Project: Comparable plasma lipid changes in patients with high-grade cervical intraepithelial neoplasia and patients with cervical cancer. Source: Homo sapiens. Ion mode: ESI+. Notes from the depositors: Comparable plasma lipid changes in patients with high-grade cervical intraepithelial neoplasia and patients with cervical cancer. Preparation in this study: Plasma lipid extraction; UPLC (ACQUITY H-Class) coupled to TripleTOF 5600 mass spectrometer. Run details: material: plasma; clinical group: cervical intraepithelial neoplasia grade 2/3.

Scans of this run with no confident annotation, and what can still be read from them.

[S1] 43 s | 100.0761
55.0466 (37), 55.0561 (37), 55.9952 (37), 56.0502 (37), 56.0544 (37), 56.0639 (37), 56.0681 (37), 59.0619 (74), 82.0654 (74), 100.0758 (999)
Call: Best ion formula, uncertain: C5H10NO+.

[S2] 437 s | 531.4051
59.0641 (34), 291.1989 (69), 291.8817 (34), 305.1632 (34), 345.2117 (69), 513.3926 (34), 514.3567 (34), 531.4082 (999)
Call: Best ion formula, uncertain: C30H59O5S+. A better scan would help confirm this.

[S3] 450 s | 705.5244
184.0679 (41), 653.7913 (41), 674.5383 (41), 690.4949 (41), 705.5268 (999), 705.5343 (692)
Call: Best ion formula, uncertain: C38H75NO8P+. The selected precursor is its M+1 isotope peak.

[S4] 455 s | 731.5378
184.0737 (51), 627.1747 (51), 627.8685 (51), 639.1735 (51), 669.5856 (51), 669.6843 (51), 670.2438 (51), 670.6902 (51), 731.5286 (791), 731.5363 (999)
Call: Best ion formula, uncertain: C40H77NO8P+. The selected precursor is its M+1 isotope peak.

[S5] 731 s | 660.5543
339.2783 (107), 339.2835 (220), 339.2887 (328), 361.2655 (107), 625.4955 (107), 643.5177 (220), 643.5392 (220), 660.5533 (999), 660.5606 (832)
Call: Best ion formula, uncertain: C41H74NO5+. A better scan would help confirm this.

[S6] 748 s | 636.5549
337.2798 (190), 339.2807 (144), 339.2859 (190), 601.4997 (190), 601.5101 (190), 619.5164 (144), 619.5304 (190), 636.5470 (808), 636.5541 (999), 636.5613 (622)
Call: Best ion formula, uncertain: C39H74NO5+. A better scan would help confirm this.

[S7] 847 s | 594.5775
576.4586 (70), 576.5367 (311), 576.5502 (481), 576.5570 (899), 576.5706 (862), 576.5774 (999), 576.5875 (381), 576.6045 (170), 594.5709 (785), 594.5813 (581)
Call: Reads as inorganic or metal-containing ion.

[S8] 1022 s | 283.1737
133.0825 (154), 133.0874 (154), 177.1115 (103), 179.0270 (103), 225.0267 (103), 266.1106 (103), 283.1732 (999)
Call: Best ion formula, uncertain: C12H27O7+.

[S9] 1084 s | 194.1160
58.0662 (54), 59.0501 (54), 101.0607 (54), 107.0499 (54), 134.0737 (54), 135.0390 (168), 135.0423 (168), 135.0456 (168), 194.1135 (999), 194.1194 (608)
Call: Best ion formula, uncertain: C11H16NO2+. A better scan would help confirm this.
